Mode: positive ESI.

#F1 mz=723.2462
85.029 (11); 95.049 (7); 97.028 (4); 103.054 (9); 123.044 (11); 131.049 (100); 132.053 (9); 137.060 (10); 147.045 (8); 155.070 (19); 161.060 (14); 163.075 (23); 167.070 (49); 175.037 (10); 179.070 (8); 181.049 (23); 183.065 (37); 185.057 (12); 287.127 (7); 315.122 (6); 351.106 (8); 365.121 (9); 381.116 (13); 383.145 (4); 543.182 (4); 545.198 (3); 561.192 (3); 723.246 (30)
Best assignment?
Ion formula probably C32H44NaO17+. A better scan would help confirm this. Observed at 1.9 min.
Fragment ions: m/z 85.029 C4H5O2+; m/z 95.049 C6H7O+; m/z 103.054 C8H7+; m/z 123.044 C7H7O2+; m/z 131.049 C9H7O+; m/z 147.045 C9H7O2+; m/z 155.070 C8H11O3+; m/z 161.060 C10H9O2+; m/z 163.075 C10H11O2+; m/z 167.070 C9H11O3+; m/z 175.037 C8H8NaO3+; m/z 179.070 C10H11O3+; m/z 181.049 C9H9O4+; m/z 183.065 C9H11O4+; m/z 185.057 C10H10NaO2+; m/z 287.127 C17H19O4+; m/z 543.182 C26H32NaO11+; m/z 723.246 C32H44NaO17+ (precursor)

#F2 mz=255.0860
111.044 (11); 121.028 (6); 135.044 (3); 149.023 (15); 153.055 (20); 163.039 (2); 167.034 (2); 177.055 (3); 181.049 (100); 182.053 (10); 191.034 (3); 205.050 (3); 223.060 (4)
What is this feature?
Likely formula C12H14O6 ([M+H]+, ion C12H15O6+). Observed at 1.9 min.
Fragment ions: m/z 111.044 C6H7O2+; m/z 121.028 C7H5O2+; m/z 149.023 C8H5O3+; m/z 153.055 C8H9O3+; m/z 181.049 C9H9O4+ (C3H6O2 lost)

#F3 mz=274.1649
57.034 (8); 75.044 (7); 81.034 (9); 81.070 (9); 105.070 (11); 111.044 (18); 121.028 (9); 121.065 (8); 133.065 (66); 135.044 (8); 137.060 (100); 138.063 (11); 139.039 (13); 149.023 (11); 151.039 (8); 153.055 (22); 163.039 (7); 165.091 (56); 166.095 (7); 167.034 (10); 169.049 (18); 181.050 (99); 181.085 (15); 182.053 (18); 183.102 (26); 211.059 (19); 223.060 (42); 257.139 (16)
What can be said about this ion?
Tentatively 2-[4-(3-Hydroxypropyl)-2-methoxyphenoxy]-1,3-propanediol, COc1cc(CCCO)ccc1OC(CO)CO or a related isomer (C13H20O5, [M+NH4]+). Observed at 2.0 min.
Structure candidates for C13H20O5 [M+NH4]+, most likely first: 2-[4-(3-Hydroxypropyl)-2-methoxyphenoxy]-1,3-propanediol, COc1cc(CCCO)ccc1OC(CO)CO, p=39%; other, p=61%
Fragment ions: m/z 57.034 C3H5O+; m/z 75.044 C3H7O2+; m/z 81.034 C5H5O+; m/z 81.070 C6H9+; m/z 105.070 C8H9+; m/z 111.044 C6H7O2+; m/z 121.028 C7H5O2+; m/z 133.065 C9H9O+; m/z 135.044 C8H7O2+; m/z 139.039 C7H7O3+; m/z 149.023 C8H5O3+; m/z 165.091 C10H13O2+; m/z 181.085 C10H13O3+ (C3H11NO2 lost); m/z 183.102 C10H15O3+ (C3H9NO2 lost); m/z 257.139 C13H21O5+ (NH3 lost)

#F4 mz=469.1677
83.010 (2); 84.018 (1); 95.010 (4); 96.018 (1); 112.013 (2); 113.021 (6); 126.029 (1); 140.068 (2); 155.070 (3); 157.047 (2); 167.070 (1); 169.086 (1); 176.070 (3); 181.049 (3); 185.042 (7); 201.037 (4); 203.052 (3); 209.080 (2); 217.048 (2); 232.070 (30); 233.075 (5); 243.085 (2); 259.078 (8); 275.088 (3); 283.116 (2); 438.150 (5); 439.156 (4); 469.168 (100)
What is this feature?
Tentatively COc1cc(C=CCO)cc(OC)c1OC(CO)COC1OC(CO)C(O)C(O)C1O or a related isomer (C20H30O11, [M+Na]+). Observed at 2.0 min.
Structure candidates for C20H30O11 [M+Na]+, most likely first: COc1cc(C=CCO)cc(OC)c1OC(CO)COC1OC(CO)C(O)C(O)C1O, p=62%; other, p=38%
Fragment ions: m/z 83.010 C2H4NaO2+; m/z 95.010 C3H4NaO2+; m/z 113.021 C3H6NaO3+; m/z 155.070 C8H11O3+; m/z 157.047 C5H10NaO4+; m/z 169.086 C9H13O3+; m/z 181.049 C9H9O4+; m/z 185.042 C6H10NaO5+; m/z 201.037 C6H10NaO6+; m/z 203.052 C6H12NaO6+; m/z 209.080 C11H13O4+; m/z 217.048 C10H10NaO4+; m/z 232.070 C11H13NaO4+•; m/z 259.078 C9H16NaO7+; m/z 275.088 C13H16NaO5+; m/z 438.150 C19H27NaO10+•; m/z 439.156 C19H28NaO10+ (CH2O lost); m/z 469.168 C20H30NaO11+ (precursor)

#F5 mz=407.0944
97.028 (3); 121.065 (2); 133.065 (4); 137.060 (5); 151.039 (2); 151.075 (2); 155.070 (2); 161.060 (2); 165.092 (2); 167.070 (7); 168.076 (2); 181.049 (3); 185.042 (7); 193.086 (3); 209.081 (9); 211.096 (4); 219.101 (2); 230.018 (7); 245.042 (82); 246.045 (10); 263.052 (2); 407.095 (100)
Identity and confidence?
[M+Na]+ of C17H20O10; probably Calycanthoside, COc1cc2ccc(=O)oc2c(OC)c1OC1OC(CO)C(O)C(O)C1O or a near isomer. Observed at 2.0 min.
Structure candidates for C17H20O10 [M+Na]+, most likely first: Calycanthoside, COc1cc2ccc(=O)oc2c(OC)c1OC1OC(CO)C(O)C(O)C1O, p=16%; Tomenin, COc1cc2oc(=O)ccc2c(OC2OC(CO)C(O)C(O)C2O)c1OC, p=4%; COc1cc2ccc(=O)oc2c(OC2OC(CO)C(O)C(O)C2O)c1OC, p=3%; Mandshurin, COc1cc2oc(=O)ccc2c(OC)c1OC1OC(CO)C(O)C(O)C1O, p=3%; other, p=74%
Fragment ions: m/z 133.065 C9H9O+; m/z 167.070 C9H11O3+; m/z 185.042 C6H10NaO5+; m/z 209.081 C11H13O4+; m/z 211.096 C11H15O4+; m/z 245.042 C11H10NaO5+; m/z 407.095 C17H20NaO10+ (precursor)

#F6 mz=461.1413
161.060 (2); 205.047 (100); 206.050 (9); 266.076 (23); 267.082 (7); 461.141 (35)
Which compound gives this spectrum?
Likely formula C21H26O10 ([M+Na]+, ion C21H26NaO10+). Observed at 2.1 min.
Structure candidates for C21H26O10 [M+Na]+, most likely first: COc1cc(C(=O)C(CO)Oc2c(OC)cc(C(O)C(O)CO)cc2OC)ccc1O (in silico), p=23%; other, p=77%
Fragment ions: m/z 205.047 C9H10NaO4+; m/z 266.076 C11H15NaO6+•; m/z 461.141 C21H26NaO10+ (precursor)

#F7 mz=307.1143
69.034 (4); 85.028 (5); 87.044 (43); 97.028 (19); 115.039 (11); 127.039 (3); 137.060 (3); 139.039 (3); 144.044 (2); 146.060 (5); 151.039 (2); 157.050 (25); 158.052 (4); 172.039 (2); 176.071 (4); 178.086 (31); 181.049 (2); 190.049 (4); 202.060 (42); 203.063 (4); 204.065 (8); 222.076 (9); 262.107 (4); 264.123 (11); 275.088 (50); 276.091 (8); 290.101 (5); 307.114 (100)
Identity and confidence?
Ion formula probably C14H20NaO6+. Observed at 2.1 min.
Fragment ions: m/z 69.034 C4H5O+; m/z 85.028 C4H5O2+; m/z 87.044 C4H7O2+; m/z 97.028 C5H5O2+; m/z 115.039 C5H7O3+; m/z 127.039 C6H7O3+; m/z 139.039 C7H7O3+; m/z 151.039 C8H7O3+; m/z 157.050 C7H9O4+; m/z 202.060 C10H11NaO3+•; m/z 275.088 C13H16NaO5+ (CH4O lost); m/z 307.114 C14H20NaO6+ (precursor)

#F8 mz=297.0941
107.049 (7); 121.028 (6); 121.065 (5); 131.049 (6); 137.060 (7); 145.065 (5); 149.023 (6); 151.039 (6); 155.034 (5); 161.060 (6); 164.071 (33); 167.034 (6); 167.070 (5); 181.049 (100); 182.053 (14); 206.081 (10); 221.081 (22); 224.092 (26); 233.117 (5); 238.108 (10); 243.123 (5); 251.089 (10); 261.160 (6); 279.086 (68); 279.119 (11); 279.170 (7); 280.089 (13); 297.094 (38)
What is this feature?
Ion formula probably C12H18NaO7+. A better scan would help confirm this. Observed at 2.1 min.

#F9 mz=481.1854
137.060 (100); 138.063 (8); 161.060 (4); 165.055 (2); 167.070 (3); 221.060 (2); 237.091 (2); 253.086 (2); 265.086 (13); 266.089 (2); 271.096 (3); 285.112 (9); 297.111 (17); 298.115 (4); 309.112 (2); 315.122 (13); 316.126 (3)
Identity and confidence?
Ion formula probably C27H29O8+. Observed at 2.2 min.
Fragment ions: m/z 265.086 C17H13O3+; m/z 285.112 C17H17O4+; m/z 297.111 C18H17O4+; m/z 315.122 C18H19O5+

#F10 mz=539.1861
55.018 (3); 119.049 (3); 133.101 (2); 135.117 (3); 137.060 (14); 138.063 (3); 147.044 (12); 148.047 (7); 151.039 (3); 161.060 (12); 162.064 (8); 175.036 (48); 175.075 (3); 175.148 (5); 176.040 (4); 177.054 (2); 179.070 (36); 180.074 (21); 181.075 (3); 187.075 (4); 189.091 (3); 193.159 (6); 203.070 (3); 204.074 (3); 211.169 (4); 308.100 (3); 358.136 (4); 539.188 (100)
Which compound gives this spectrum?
Tentatively COc1cc(C(O)C(CO)Oc2ccc(C(O)C(CO)c3ccc(O)c(OC)c3)cc2OC)ccc1O or a related isomer (C27H32O10, [M+Na]+). Observed at 2.2 min.
Structure candidates for C27H32O10 [M+Na]+, most likely first: COc1cc(C(O)C(CO)Oc2ccc(C(O)C(CO)c3ccc(O)c(OC)c3)cc2OC)ccc1O, p=41%; other, p=59%
Fragment ions: m/z 55.018 C3H3O+; m/z 119.049 C8H7O+; m/z 133.101 C10H13+; m/z 135.117 C10H15+; m/z 147.044 C9H7O2+; m/z 151.039 C8H7O3+; m/z 161.060 C10H9O2+; m/z 175.036 C8H8NaO3+; m/z 175.075 C11H11O2+; m/z 175.148 C13H19+; m/z 177.054 C10H9O3+; m/z 179.070 C10H11O3+; m/z 187.075 C12H11O2+; m/z 189.091 C12H13O2+; m/z 193.159 C13H21O+; m/z 203.070 C12H11O3+; m/z 211.169 C13H23O2+; m/z 539.188 C27H32NaO10+ (precursor)

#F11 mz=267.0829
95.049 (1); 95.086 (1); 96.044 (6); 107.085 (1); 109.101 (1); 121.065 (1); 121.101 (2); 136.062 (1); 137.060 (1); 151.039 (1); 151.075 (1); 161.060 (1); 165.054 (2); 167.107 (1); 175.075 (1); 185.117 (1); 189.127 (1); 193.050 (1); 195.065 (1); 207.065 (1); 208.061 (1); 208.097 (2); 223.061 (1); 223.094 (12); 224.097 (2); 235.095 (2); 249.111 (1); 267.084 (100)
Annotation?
Ion formula probably C11H16NaO6+. Observed at 2.2 min.
Fragment ions: m/z 95.049 C6H7O+; m/z 95.086 C7H11+; m/z 107.085 C8H11+; m/z 109.101 C8H13+; m/z 121.101 C9H13+; m/z 151.039 C8H7O3+; m/z 151.075 C9H11O2+; m/z 161.060 C10H9O2+; m/z 165.054 C9H9O3+; m/z 175.075 C11H11O2+ (H5NaO4 lost); m/z 193.050 C10H9O4+ (CH7NaO2 lost); m/z 195.065 C10H11O4+ (CH5NaO2 lost); m/z 207.065 C11H11O4+ (H5NaO2 lost); m/z 223.094 C10H16NaO4+ (CO2 lost); m/z 267.084 C11H16NaO6+ (precursor)

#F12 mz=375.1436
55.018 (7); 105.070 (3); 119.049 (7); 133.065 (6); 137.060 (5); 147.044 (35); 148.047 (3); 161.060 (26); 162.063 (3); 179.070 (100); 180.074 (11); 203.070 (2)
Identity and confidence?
Likely formula C20H22O7 ([M+H]+, ion C20H23O7+). Observed at 2.2 min.
Structure candidates for C20H22O7 [M+H]+, most likely first: Erythro-Guaiacylglycerol-beta-coniferyl aldehyde ether, COc1cc(C(O)C(CO)Oc2ccc(C=CC=O)cc2OC)ccc1O, p=21%; COc1cc(C(O)C(O)COc2ccc(C=CC=O)cc2OC)ccc1O, p=12%; other, p=67%
Fragment ions: m/z 55.018 C3H3O+; m/z 119.049 C8H7O+; m/z 133.065 C9H9O+; m/z 147.044 C9H7O2+; m/z 161.060 C10H9O2+; m/z 179.070 C10H11O3+

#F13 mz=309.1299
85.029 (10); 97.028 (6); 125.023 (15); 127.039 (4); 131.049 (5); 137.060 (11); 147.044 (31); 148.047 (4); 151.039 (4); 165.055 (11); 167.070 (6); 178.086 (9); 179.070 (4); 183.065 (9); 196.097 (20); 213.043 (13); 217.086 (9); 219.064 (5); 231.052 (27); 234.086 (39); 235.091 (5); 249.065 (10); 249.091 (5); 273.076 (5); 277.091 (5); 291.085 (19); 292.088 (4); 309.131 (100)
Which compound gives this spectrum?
Ion formula probably C14H22NaO6+. Observed at 2.2 min.
Fragment ions: m/z 85.029 C4H5O2+; m/z 97.028 C5H5O2+; m/z 125.023 C6H5O3+; m/z 127.039 C6H7O3+; m/z 131.049 C9H7O+; m/z 147.044 C9H7O2+; m/z 151.039 C8H7O3+; m/z 165.055 C9H9O3+; m/z 167.070 C9H11O3+; m/z 179.070 C10H11O3+; m/z 183.065 C9H11O4+; m/z 217.086 C13H13O3+ (CH9NaO3 lost); m/z 234.086 C11H15NaO4+•; m/z 309.131 C14H22NaO6+ (precursor)

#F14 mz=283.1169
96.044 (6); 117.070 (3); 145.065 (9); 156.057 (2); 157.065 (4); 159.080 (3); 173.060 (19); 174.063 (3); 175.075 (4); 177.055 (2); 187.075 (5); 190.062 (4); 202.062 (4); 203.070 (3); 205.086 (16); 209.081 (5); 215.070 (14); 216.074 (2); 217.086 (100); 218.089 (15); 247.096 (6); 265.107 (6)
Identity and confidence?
Likely formula C14H18O6 ([M+H]+, ion C14H19O6+). Observed at 2.3 min.
Fragment ions: m/z 145.065 C10H9O+; m/z 157.065 C11H9O+; m/z 173.060 C11H9O2+; m/z 187.075 C12H11O2+ (C2H8O4 lost); m/z 205.086 C12H13O3+ (C2H6O3 lost); m/z 209.081 C11H13O4+ (C3H6O2 lost); m/z 215.070 C13H11O3+ (CH8O3 lost); m/z 217.086 C13H13O3+ (CH6O3 lost); m/z 247.096 C14H15O4+ (2 H2O lost); m/z 265.107 C14H17O5+ (H2O lost)

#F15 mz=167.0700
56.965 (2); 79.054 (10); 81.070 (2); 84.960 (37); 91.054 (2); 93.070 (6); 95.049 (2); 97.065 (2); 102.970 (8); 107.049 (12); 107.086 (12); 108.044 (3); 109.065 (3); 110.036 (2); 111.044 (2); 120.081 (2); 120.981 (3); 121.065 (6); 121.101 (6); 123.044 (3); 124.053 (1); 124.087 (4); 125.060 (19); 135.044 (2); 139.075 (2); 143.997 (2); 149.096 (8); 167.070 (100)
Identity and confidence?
Likely formula C9H10O3 ([M+H]+, ion C9H11O3+). Observed at 2.3 min.
Structure candidates for C9H10O3 [M+H]+, most likely first: 3-phenyllactic acid, O=C(O)C(O)Cc1ccccc1, p=6%; 3-[5-(hydroxymethyl)furan-2-yl]-2-methylprop-2-enal, CC(C=O)=Cc1ccc(CO)o1, p=4%; other, p=90%
Fragment ions: m/z 79.054 C6H7+ (C3H4O3 lost); m/z 81.070 C6H9+ (C3H2O3 lost); m/z 91.054 C7H7+ (C2H4O3 lost); m/z 93.070 C7H9+ (C2H2O3 lost); m/z 95.049 C6H7O+ (C3H4O2 lost); m/z 97.065 C6H9O+ (C3H2O2 lost); m/z 107.049 C7H7O+ (C2H4O2 lost); m/z 109.065 C7H9O+ (C2H2O2 lost); m/z 111.044 C6H7O2+ (C3H4O lost); m/z 123.044 C7H7O2+ (C2H4O lost); m/z 125.060 C7H9O2+ (C2H2O lost); m/z 135.044 C8H7O2+ (CH4O lost); m/z 139.075 C8H11O2+ (CO lost); m/z 167.070 C9H11O3+ (precursor)

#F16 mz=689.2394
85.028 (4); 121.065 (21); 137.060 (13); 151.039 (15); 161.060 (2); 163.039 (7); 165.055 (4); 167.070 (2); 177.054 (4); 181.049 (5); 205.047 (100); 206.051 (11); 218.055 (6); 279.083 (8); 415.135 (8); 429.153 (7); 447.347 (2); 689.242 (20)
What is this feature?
Likely formula C32H42O15 ([M+Na]+, ion C32H42NaO15+). Observed at 2.3 min.
Structure candidates for C32H42O15 [M+Na]+, most likely first: COc1cc(C(O)C(CO)Oc2c(OC)cc(C(O)C(CO)Oc3c(OC)cc(C(O)C(O)CO)cc3OC)cc2OC)ccc1O (in silico), p=13%; other, p=87%
Fragment ions: m/z 85.028 C4H5O2+; m/z 151.039 C8H7O3+; m/z 163.039 C9H7O3+; m/z 165.055 C9H9O3+; m/z 177.054 C10H9O3+; m/z 181.049 C9H9O4+; m/z 205.047 C9H10NaO4+; m/z 279.083 C12H16NaO6+; m/z 415.135 C20H24NaO8+; m/z 689.242 C32H42NaO15+ (precursor)

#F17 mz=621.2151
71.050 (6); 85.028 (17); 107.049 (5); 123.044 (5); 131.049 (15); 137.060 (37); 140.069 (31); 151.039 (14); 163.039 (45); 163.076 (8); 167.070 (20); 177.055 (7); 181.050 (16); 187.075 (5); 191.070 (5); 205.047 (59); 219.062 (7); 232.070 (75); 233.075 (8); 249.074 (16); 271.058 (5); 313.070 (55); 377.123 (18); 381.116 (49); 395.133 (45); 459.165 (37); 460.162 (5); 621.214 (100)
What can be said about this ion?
Ion formula probably C28H38NaO14+. Observed at 2.3 min.
Fragment ions: m/z 71.050 C4H7O+; m/z 85.028 C4H5O2+; m/z 107.049 C7H7O+; m/z 123.044 C7H7O2+; m/z 131.049 C9H7O+; m/z 151.039 C8H7O3+; m/z 163.039 C9H7O3+; m/z 163.076 C10H11O2+; m/z 167.070 C9H11O3+; m/z 177.055 C10H9O3+; m/z 181.050 C9H9O4+; m/z 187.075 C12H11O2+; m/z 191.070 C11H11O3+; m/z 205.047 C9H10NaO4+; m/z 219.062 C10H12NaO4+; m/z 232.070 C11H13NaO4+•; m/z 249.074 C11H14NaO5+; m/z 377.123 C19H21O8+; m/z 621.214 C28H38NaO14+ (precursor)

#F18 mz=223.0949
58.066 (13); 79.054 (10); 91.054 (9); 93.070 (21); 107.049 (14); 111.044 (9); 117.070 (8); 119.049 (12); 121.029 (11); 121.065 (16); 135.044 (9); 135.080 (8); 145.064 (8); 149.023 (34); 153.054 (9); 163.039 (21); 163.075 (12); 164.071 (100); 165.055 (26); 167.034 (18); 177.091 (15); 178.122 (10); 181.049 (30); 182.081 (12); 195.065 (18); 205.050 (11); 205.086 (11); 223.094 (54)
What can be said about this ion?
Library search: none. No formula scored well. Losses from the precursor: C2H4 to 195.065, C2H4O2 to 163.075. By mass alone: 117.070 C9H9+, 93.070 C7H9+, 91.054 C7H7+, 79.054 C6H7+, 58.066 C3H8N+. Observed at 2.3 min.

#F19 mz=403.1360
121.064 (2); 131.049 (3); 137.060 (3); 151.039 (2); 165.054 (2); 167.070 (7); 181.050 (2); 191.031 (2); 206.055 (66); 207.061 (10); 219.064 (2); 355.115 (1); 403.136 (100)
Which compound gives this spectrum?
Tentatively COc1cc(C(O)C(CO)Oc2c(OC)cc(CO)cc2OC)ccc1O or a related isomer (C19H24O8, [M+Na]+). Likely class: Dibenzylbutane lignans. Observed at 2.4 min.
Structure candidates for C19H24O8 [M+Na]+, most likely first: COc1cc(C(O)C(CO)Oc2c(OC)cc(CO)cc2OC)ccc1O, p=39%; other, p=61%
Fragment ions: m/z 131.049 C9H7O+; m/z 167.070 C9H11O3+; m/z 206.055 C9H11NaO4+•; m/z 403.136 C19H24NaO8+ (precursor)

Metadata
Species: Mus musculus
Instrument: Q Exactive
Study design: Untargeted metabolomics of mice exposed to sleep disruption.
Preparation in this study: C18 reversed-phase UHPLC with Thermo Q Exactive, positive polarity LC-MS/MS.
Strain: C57BL/6N
Method: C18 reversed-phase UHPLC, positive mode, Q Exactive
Treatment: sleep disruption (group not specified)
Dataset: ONR MouseStudy
Tags: Sleep disruption
MassIVE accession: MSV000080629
